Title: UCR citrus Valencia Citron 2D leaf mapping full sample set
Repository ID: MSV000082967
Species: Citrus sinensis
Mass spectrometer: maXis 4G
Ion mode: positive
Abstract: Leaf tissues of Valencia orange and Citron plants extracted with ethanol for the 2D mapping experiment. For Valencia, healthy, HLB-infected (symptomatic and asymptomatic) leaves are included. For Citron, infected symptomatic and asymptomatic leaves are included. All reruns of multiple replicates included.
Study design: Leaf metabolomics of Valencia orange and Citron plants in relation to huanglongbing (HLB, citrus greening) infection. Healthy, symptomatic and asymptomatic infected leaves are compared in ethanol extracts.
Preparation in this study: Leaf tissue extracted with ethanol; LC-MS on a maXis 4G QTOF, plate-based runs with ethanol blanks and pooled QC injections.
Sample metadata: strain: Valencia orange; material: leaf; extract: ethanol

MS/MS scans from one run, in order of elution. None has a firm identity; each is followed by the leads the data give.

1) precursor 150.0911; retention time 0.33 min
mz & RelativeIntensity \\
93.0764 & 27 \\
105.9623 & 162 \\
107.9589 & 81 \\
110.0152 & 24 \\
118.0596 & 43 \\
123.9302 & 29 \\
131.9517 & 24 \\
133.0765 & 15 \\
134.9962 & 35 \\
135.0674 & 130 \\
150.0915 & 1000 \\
Ion C9H12NO+, likely [M+H]+ of C9H11NO; structure open.

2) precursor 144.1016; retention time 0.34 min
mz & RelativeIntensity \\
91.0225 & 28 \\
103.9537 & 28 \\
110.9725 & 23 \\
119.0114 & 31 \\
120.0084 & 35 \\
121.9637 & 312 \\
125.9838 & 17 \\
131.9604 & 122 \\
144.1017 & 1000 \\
Ion formula C7H14NO2+; adduct and structure open.

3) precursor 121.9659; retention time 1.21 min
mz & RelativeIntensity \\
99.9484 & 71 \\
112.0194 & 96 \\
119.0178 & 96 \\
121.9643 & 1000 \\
Reads as inorganic or metal-containing ion. A better scan would help confirm this. (p = 0.76)

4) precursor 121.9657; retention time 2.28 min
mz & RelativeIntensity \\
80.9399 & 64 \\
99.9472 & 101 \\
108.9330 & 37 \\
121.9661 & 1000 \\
Reads as inorganic or metal-containing ion. A better scan would help confirm this. (p = 0.76)

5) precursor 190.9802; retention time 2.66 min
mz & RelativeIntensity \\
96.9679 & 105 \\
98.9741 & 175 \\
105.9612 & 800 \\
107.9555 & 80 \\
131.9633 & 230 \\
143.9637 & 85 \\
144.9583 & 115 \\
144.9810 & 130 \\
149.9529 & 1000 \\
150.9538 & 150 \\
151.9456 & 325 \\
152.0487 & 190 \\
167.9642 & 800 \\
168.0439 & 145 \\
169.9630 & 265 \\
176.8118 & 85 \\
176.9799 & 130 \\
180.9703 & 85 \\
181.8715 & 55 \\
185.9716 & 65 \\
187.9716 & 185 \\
Reads as inorganic or metal-containing ion. (p = 0.80)

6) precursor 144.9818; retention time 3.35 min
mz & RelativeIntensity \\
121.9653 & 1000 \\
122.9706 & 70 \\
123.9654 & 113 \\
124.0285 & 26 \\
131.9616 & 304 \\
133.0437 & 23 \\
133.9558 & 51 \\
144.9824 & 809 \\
Reads as inorganic or metal-containing ion. (p = 0.80)

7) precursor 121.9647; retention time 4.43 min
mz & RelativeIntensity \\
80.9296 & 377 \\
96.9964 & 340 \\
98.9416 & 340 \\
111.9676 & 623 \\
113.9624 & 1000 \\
Reads as inorganic or metal-containing ion. (p = 0.80)

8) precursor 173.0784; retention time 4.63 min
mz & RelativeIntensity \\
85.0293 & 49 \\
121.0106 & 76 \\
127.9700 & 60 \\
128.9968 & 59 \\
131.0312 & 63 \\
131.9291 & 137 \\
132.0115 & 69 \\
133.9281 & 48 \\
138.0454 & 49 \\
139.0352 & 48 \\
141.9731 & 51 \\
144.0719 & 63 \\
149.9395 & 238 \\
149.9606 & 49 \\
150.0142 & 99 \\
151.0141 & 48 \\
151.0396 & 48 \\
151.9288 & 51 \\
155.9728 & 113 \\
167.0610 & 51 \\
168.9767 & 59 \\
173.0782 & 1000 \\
Neutral losses: C3H6 to 131.0312.

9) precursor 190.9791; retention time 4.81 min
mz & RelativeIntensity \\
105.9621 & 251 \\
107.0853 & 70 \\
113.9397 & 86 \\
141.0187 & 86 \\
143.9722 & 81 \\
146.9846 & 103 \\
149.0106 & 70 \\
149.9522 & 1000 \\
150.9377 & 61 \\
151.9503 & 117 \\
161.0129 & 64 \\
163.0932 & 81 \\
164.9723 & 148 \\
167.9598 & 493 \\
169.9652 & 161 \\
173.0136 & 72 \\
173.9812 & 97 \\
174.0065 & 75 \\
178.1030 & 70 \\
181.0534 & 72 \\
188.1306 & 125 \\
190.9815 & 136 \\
Reads as inorganic or metal-containing ion. A better scan would help confirm this. (p = 0.78)

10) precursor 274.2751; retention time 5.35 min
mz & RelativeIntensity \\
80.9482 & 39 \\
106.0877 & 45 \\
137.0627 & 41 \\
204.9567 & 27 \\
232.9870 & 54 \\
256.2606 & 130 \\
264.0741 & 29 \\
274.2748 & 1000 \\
Tentative composition C16H36NO2+.

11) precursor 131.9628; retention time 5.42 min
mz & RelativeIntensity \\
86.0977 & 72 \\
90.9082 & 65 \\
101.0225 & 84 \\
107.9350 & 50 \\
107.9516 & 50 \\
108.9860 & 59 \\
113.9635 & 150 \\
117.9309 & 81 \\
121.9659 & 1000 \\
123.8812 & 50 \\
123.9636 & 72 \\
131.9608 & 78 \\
Reads as inorganic or metal-containing ion. (p = 0.80)

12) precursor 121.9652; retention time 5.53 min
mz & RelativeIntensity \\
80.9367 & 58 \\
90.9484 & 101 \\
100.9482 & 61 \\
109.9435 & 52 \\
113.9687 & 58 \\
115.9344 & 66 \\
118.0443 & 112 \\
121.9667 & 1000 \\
Reads as inorganic or metal-containing ion. A better scan would help confirm this. (p = 0.74)

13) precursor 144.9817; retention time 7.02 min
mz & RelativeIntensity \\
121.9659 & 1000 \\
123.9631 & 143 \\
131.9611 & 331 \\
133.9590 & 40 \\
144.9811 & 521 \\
Reads as inorganic or metal-containing ion. (p = 0.80)

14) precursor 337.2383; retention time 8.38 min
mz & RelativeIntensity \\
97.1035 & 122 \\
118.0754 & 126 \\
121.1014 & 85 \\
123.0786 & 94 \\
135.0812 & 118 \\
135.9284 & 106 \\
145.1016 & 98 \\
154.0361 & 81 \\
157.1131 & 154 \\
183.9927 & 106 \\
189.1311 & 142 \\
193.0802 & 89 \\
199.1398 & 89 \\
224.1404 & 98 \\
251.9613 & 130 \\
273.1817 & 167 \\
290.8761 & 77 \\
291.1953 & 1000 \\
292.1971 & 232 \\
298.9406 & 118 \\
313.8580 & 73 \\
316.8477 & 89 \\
Ion C20H33O4+, likely [M+H]+ of C20H32O4; structure open. Much of the strong signal is not assigned to this ion.

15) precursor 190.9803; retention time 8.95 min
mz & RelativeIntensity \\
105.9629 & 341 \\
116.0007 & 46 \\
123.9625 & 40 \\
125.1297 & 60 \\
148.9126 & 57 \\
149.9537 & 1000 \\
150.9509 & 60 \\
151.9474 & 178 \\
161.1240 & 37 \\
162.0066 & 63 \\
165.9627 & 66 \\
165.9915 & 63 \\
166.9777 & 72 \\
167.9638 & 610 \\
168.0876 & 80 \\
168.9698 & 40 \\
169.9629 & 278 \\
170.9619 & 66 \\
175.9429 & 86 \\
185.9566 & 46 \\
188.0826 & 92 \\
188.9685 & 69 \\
Reads as inorganic or metal-containing ion. (p = 0.80)

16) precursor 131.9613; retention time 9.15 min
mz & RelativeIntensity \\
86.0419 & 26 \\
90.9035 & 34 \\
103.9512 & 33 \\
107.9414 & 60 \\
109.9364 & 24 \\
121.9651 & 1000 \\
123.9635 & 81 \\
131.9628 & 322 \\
Reads as inorganic or metal-containing ion. A better scan would help confirm this. (p = 0.53)

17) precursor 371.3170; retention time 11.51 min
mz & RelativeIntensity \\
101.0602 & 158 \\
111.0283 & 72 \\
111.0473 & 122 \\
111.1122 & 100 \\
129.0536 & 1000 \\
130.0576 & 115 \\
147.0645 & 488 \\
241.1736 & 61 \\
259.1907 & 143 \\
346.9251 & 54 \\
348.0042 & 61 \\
Likely Di(2-ethylhexyl) adipate, CCCCC(CC)COC(=O)CCCCC(=O)OCC(CC)CCCC (C22H42O4, [M+H]+). (p = 0.87).
Peak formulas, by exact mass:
- 101.0602: C5H9O2+
- 129.0536: C6H9O3+
- 147.0645: C6H11O4+
- 259.1907: C14H27O4+ (*OC(=O)CCCCC(=O)OCC(CC)CCCC)
Candidates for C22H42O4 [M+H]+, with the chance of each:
- Di(2-ethylhexyl) adipate, CCCCC(CC)COC(=O)CCCCC(=O)OCC(CC)CCCC, p=87%
- Dioctyl adipate, CCCCCCCCOC(=O)CCCCC(=O)OCCCCCCCC, p=3%
- something else, p=10%

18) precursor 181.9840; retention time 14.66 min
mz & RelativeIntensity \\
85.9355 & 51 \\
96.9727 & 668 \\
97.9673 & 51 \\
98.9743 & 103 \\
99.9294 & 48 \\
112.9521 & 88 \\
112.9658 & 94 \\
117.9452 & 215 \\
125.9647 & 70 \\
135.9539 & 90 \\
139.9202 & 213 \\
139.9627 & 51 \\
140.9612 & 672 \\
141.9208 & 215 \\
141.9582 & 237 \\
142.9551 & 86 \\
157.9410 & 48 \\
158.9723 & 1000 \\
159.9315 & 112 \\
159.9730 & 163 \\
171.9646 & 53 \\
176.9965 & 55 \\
Reads as inorganic or metal-containing ion. (p = 0.80)

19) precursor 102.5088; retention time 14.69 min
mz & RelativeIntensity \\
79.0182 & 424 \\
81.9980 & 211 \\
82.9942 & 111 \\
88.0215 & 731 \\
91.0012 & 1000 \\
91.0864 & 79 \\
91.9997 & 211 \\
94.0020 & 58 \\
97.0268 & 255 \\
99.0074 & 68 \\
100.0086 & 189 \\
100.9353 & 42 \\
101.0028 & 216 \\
No confident match or formula.
